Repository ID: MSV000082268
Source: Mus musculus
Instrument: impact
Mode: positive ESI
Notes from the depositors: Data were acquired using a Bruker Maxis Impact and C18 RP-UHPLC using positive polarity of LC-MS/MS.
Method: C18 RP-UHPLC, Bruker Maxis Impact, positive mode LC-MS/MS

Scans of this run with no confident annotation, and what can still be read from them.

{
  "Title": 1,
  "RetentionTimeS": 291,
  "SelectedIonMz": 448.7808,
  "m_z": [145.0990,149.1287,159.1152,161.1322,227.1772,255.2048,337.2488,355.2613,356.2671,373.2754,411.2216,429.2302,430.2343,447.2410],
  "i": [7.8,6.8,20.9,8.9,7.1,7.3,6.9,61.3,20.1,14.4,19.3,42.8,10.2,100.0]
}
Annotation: Fragments with one fitting formula: 161.1322 C12H17+, 159.1152 C12H15+. No confident formula. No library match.

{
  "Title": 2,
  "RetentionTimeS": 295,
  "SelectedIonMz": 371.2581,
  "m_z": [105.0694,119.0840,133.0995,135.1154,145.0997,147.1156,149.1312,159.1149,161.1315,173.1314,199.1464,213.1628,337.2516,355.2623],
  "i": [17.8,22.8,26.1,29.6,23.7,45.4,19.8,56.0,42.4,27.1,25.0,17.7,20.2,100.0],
  "assignment": ["C8H9+","C9H11+","C10H13+","C10H15+","C11H13+","C11H15+","C11H17+","C12H15+","C12H17+","C13H17+","C15H19+","C16H21+","",""]
}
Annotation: The ion is C24H35O3+. Likely class: Steroids and steroid derivatives. Possibly formed in the source.

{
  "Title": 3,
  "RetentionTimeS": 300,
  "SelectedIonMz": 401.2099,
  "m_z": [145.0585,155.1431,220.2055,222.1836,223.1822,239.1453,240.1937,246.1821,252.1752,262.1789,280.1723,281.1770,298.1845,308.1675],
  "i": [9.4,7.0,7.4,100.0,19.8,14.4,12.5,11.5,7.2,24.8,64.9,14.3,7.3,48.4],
  "assignment": ["C5H9N2O3+","","C15H26N+","C14H24NO+","","C14H23OS+","C14H26NO2+","C16H24NO+","C15H26NS+","C16H24NO2+","C16H26NOS+","","","C17H26NO2S+ (loss of C2H7NO3)"]
}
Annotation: Ion C19H33N2O5S+, likely [M+H]+ of C19H32N2O5S; structure open. A better scan would help confirm this.

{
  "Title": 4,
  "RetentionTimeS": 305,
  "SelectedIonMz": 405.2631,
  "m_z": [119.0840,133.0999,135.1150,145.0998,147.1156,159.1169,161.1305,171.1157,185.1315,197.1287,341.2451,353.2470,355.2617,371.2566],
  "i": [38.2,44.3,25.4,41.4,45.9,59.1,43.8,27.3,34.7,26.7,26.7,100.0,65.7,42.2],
  "assignment": ["C9H11+","C10H13+","C10H15+","C11H13+","C11H15+","","C12H17+","C13H15+","C14H17+","","C23H33O2+ (loss of CH2O2 + H2O)","","",""]
}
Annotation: The ion is C24H37O5+. Likely class: Steroids and steroid derivatives.

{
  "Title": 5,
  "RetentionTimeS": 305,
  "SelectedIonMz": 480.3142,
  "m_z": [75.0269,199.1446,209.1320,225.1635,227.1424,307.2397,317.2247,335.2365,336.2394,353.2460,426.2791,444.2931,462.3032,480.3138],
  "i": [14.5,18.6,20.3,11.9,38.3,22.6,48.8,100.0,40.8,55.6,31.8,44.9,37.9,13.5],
  "assignment": ["","","C16H17+","C17H21+","C16H19O+","","C24H29+","","","","C27H40NOS+ (loss of 3 H2O)","","C27H44NO3S+ (loss of H2O)","C27H46NO4S+ precursor"]
}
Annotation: Likely CSCCNC(=O)CCC(C)C1CCC2C3C(=O)CC4CC(O)CCC4(C)C3CC(O)C12C (C27H45NO4S, [M+H]+).
Chance of each structure for C27H45NO4S [M+H]+: 74% CSCCNC(=O)CCC(C)C1CCC2C3C(=O)CC4CC(O)CCC4(C)C3CC(O)C12C | 26% none of these

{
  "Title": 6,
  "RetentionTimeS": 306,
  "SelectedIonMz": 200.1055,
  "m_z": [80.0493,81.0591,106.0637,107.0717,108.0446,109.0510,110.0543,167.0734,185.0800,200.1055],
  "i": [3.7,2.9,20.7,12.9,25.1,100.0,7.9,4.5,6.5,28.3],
  "assignment": ["","","C7H8N+ (loss of C6H6O)","C7H9N+•","C6H6NO+ (loss of C7H8)","C6H7NO+•","","","","C13H14NO+ precursor"]
}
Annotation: Tentatively 3-(4-methylanilino)phenol, Cc1ccc(Nc2cccc(O)c2)cc1 or a related isomer (C13H13NO, [M+H]+). Likely class: Benzene and substituted derivatives.

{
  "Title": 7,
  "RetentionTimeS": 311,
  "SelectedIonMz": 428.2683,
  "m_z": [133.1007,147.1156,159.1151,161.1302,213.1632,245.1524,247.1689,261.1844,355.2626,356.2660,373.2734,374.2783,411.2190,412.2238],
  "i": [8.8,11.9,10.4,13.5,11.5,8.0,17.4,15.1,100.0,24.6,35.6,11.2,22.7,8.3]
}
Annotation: Fragments with one fitting formula: 159.1151 C12H15+, 147.1156 C11H15+, 133.1007 C10H13+. No confident formula. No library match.

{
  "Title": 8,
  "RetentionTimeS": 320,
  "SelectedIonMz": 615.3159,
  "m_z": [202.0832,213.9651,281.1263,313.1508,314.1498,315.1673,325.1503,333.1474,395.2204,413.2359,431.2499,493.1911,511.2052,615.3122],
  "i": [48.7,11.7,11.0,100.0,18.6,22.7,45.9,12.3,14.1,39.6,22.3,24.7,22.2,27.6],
  "assignment": ["","","","","","","","C22H21O3+","","","","","C30H32NaO6+","C33H44N4NaO6+ precursor"]
}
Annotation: Tentatively Urobilinogen, CCC1=C(C)C(Cc2[nH]c(Cc3[nH]c(CC4NC(=O)C(C)=C4CC)c(C)c3CCC(=O)O)c(CCC(=O)O)c2C)NC1=O (C33H44N4O6, [M+Na]+).
Chance of each structure for C33H44N4O6 [M+Na]+: 59% Urobilinogen, CCC1=C(C)C(Cc2[nH]c(Cc3[nH]c(CC4NC(=O)C(C)=C4CC)c(C)c3CCC(=O)O)c(CCC(=O)O)c2C)NC1=O | 7% CCC1=C(C)C(Cc2[nH]c(Cc3[nH]c(CC4NC(=O)C(CC)=C4C)c(C)c3CCC(=O)O)c(CCC(=O)O)c2C)NC1=O | 34% none of these

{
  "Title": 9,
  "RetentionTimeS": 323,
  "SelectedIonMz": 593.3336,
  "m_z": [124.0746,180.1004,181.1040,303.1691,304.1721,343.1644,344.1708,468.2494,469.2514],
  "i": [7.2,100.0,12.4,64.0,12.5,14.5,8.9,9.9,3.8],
  "assignment": ["C7H10NO+","C10H14NO2+","","C17H23N2O3+","","","","C31H34NO3+",""]
}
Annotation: Tentatively Urobilinogen, CCC1=C(C)C(Cc2[nH]c(Cc3[nH]c(CC4NC(=O)C(C)=C4CC)c(C)c3CCC(=O)O)c(CCC(=O)O)c2C)NC1=O (C33H44N4O6, [M+H]+).
Chance of each structure for C33H44N4O6 [M+H]+: 65% Urobilinogen, CCC1=C(C)C(Cc2[nH]c(Cc3[nH]c(CC4NC(=O)C(C)=C4CC)c(C)c3CCC(=O)O)c(CCC(=O)O)c2C)NC1=O | 6% CCC1=C(C)C(Cc2[nH]c(Cc3[nH]c(CC4NC(=O)C(CC)=C4C)c(C)c3CCC(=O)O)c(CCC(=O)O)c2C)NC1=O | 29% none of these

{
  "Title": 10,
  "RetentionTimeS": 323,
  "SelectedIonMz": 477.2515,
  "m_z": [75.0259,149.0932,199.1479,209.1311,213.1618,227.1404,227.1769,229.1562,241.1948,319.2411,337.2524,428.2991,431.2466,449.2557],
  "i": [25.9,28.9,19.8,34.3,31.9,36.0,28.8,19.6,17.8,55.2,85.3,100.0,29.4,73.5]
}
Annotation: Precursor loses CO to 449.2557. No confident formula. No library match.

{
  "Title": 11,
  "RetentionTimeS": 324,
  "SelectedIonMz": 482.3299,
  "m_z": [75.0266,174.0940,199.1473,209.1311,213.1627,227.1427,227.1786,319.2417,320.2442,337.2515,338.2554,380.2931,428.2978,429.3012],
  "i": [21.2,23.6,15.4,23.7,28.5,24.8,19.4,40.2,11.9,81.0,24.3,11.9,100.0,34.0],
  "assignment": ["C3H7S+","C8H16NOS+","C15H19+","C16H17+","C16H21+","C16H19O+","C17H23+","","","","","","C27H42NOS+ (loss of 3 H2O)",""]
}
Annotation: Tentatively CSCCNC(=O)CCC(C)C1CCC2C3C(O)CC4CC(O)CCC4(C)C3CC(O)C12C (C27H47NO4S, [M+H]+).
Chance of each structure for C27H47NO4S [M+H]+: 53% CSCCNC(=O)CCC(C)C1CCC2C3C(O)CC4CC(O)CCC4(C)C3CC(O)C12C | 9% CSCCNC(=O)CCC(C)C1CCC2C3C(O)C(O)C4CC(O)CCC4(C)C3CCC12C | 38% none of these

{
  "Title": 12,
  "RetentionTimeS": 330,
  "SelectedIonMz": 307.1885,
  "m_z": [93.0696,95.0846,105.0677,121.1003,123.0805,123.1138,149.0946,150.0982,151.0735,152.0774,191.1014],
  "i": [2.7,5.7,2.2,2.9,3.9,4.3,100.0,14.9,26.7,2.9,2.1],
  "assignment": ["","C7H11+","","","","","C10H13O+","","C9H11O2+","",""]
}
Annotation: Tentatively 5'-Carboxy-gamma-chromanol, Cc1c(O)cc2c(c1C)OC(C)(CCCC(C)C(=O)O)CC2 (C18H26O4, [M+H]+).
Chance of each structure for C18H26O4 [M+H]+: 54% 5'-Carboxy-gamma-chromanol, Cc1c(O)cc2c(c1C)OC(C)(CCCC(C)C(=O)O)CC2 | 46% none of these

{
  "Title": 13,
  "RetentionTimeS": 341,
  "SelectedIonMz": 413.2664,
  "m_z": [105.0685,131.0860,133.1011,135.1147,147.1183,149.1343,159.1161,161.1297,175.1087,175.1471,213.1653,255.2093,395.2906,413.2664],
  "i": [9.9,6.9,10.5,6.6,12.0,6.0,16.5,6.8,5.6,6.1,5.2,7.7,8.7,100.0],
  "assignment": ["C8H9+","","C10H13+","C10H15+","","","C12H15+","","C10H16NaO+","C13H19+","","C19H27+","","C24H38NaO4+ precursor"]
}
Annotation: Ion formula probably C24H38NaO4+. A better scan would help confirm this.
Chance of each structure for C24H38O4 [M+Na]+: 12% CCC=CC=CC=CCCCCCCCCC1(C)CC2(C)OC(=O)CC2OO1 | 7% Aculeatin e, CCCCCCCCCCCC1CC(O)CC2(CCC3(C=CC(=O)C=C3)O2)O1 | 81% none of these

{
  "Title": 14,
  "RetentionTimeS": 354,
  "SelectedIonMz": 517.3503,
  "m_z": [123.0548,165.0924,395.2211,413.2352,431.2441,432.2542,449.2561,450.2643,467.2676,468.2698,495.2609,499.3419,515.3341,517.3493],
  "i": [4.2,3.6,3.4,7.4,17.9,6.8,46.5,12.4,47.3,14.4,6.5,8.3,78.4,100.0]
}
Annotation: Ion formula probably C29H50NaO6+. A better scan would help confirm this.

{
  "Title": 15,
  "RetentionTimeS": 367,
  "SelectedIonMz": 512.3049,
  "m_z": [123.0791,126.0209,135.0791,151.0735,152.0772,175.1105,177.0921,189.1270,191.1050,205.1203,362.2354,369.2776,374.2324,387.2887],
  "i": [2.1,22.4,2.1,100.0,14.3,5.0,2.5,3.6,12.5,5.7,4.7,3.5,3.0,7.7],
  "assignment": ["","C2H8NO3S+","","C9H11O2+","","C12H15O+","","","C12H15O2+","C13H17O2+","C18H36NO4S+","","",""]
}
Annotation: Ion C27H46NO6S+, likely [M+H]+ of C27H45NO6S; structure open.
Chance of each structure for C27H45NO6S [M+H]+: 17% Cc1c(O)cc2c(c1C)OC(C)(CCCC(C)CCCC(C)CCC(=O)NCCS(=O)(=O)O)CC2 (in silico) | 83% none of these

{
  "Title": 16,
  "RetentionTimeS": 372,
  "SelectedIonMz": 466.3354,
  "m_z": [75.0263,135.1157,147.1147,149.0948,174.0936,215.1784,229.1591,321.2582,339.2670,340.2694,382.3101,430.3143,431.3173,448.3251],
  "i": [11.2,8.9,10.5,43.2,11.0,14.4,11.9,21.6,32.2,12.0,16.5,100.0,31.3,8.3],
  "assignment": ["C3H7S+","C10H15+","C11H15+","C10H13O+","C8H16NOS+","C16H23+","C13H25OS+","C21H37S+","","","","","",""]
}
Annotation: Ion C27H48NO3S+, likely [M+H]+ of C27H47NO3S; structure open.
Chance of each structure for C27H47NO3S [M+H]+: 47% CSCCNC(=O)CCC(C)C1CCC2C3CCC4CC(O)CCC4(C)C3CC(O)C12C | 10% CSCCNC(=O)CCC(C)C1CCC2C3C(O)CC4CC(O)CCC4(C)C3CCC12C | 5% CSCCNC(=O)CCC(C)C1CCC2C3CC(O)C4CC(O)CCC4(C)C3CCC12C (in silico) | 38% none of these

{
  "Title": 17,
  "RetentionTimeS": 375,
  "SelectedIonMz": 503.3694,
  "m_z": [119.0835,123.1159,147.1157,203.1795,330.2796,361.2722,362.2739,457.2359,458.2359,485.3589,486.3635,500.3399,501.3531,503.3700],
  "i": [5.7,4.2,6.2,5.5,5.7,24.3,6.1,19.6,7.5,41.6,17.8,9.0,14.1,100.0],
  "assignment": ["C9H11+","C9H15+","C11H15+","","","C23H37O3+","","","","C31H49O4+ (loss of H2O)","","","","C31H51O5+ precursor"]
}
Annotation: Ion formula probably C31H51O5+. A better scan would help confirm this.

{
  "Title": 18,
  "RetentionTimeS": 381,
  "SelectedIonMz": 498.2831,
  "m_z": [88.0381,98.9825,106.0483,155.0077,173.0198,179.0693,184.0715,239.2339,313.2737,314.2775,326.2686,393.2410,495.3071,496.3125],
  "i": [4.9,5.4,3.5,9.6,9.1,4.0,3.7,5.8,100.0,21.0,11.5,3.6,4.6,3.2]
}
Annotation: The ion is C22H45NO9P+.

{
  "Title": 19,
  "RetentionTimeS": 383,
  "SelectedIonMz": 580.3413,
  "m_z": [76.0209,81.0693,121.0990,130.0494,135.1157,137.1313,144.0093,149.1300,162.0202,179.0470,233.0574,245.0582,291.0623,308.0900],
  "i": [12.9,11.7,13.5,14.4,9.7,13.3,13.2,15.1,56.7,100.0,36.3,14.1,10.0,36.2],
  "assignment": ["C2H6NS+","C6H9+","C9H13+","C5H8NO3+","C10H15+","C10H17+","C5H6NO2S+","","C5H8NO3S+","","","","",""]
}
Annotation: Tentatively CC(C)=CCCC(C)=CCCC(C)=CCCC(C)=CCSCC(NC(=O)CCC(N)C(=O)O)C(=O)NCC(=O)O or a related isomer (C30H49N3O6S, [M+H]+).
Chance of each structure for C30H49N3O6S [M+H]+: 64% CC(C)=CCCC(C)=CCCC(C)=CCCC(C)=CCSCC(NC(=O)CCC(N)C(=O)O)C(=O)NCC(=O)O | 9% CC(C)=CCCC(C)=CCCC(C)=CCCC(C)=CCNC(CCC(=O)NC(CS)C(=O)NCC(=O)O)C(=O)O | 27% none of these

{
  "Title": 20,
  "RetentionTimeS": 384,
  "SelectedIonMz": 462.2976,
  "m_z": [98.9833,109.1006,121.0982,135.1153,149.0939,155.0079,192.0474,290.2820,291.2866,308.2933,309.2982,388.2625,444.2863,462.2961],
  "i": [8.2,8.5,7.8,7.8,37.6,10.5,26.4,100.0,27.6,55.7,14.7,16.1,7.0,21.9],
  "assignment": ["H4O4P+","C8H13+","","C10H15+","C10H13O+","","","C20H36N+","","C20H38NO+","","","C23H43NO5P+ (loss of H2O)","C23H45NO6P+ precursor"]
}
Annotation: Likely the lipid LPE O-18:3 (C23H44NO6P, [M+H]+).

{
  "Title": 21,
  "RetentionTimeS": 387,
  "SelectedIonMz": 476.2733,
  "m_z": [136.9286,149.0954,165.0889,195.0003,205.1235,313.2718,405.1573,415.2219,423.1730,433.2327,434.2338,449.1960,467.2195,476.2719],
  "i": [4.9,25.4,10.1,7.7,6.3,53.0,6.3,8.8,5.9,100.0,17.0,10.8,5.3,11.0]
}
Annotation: The ion is C21H44NNaO7P+.

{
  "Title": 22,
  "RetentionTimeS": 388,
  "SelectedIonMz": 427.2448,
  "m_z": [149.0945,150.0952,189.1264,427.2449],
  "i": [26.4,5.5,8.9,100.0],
  "assignment": ["C10H13O+","","C13H17O+","C24H36NaO5+ precursor"]
}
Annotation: Ion formula probably C24H36NaO5+. A better scan would help confirm this.

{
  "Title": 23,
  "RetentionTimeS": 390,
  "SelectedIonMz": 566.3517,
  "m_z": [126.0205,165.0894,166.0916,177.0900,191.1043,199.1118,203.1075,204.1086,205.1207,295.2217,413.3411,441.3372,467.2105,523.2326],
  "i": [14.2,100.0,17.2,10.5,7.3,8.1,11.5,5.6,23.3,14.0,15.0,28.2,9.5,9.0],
  "assignment": ["C2H8NO3S+","C10H13O2+","","C11H13O2+","C12H15O2+","","C10H19O2S+","","C13H17O2+","","","C26H49O3S+","",""]
}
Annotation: Ion formula probably C31H52NO6S+. A better scan would help confirm this.

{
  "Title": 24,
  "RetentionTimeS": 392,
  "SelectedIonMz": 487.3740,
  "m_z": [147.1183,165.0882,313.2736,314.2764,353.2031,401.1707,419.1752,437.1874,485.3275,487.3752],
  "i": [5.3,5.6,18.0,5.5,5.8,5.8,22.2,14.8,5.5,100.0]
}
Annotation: Ion formula probably C29H52NaO4+. This ion alone may not settle the call.

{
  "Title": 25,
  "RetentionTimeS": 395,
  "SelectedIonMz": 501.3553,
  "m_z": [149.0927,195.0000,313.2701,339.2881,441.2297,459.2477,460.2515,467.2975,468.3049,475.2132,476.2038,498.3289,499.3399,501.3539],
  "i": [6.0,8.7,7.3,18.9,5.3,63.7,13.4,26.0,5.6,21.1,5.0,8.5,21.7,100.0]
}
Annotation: Ion formula probably C29H50NaO5+. A better scan would help confirm this.

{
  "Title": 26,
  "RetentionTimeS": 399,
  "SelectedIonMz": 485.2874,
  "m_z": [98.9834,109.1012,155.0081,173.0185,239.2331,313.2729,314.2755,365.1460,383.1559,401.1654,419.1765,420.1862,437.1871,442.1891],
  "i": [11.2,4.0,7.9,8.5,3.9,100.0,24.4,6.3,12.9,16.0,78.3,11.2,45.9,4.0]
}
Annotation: Lipid LPG 16:0 (C22H45O9P, [M+H]+); chains and positions are not fixed. Some main peaks are unassigned, so the spectrum may be mixed.

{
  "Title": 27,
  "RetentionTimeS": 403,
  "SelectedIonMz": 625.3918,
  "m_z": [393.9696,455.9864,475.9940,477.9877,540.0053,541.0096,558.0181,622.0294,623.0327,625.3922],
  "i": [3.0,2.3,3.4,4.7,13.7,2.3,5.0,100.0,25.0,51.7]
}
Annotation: The ion is C32H58NaO10+. This ion alone may not settle the call. Some main peaks are unassigned, so the spectrum may be mixed.

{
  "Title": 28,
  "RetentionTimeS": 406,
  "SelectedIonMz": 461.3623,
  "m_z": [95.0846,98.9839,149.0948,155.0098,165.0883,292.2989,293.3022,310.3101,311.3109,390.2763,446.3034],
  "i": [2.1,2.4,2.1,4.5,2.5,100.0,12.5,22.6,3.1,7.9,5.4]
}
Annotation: Ion formula probably C29H49O4+. This ion alone may not settle the call.

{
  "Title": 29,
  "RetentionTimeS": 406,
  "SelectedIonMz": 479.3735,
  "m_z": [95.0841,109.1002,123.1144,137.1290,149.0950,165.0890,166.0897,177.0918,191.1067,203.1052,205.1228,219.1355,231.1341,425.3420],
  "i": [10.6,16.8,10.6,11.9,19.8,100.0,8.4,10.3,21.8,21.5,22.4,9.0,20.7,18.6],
  "assignment": ["C7H11+","C8H13+","","","C10H13O+","C10H13O2+","","","","C13H15O2+","","C14H19O2+","",""]
}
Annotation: Ion C29H51O5+, likely [M+H]+ of C29H50O5; structure open. A better scan would help confirm this.
Chance of each structure for C29H50O5 [M+H]+: 26% Cc1c(C)c2c(c(C)c1O)CCC(C)(CCCC(C)CCCC(C)(O)CCC(O)C(C)(C)O)O2 | 8% Cc1c(C)c2c(c(C)c1O)CCC(C)(CCCC(CO)CCCC(CO)CCCC(C)CO)O2 | 7% CCC(O)C(O)CCC(C)(O)CCCC(C)CCCC1(C)CCc2c(C)c(O)c(C)c(C)c2O1 | 59% none of these
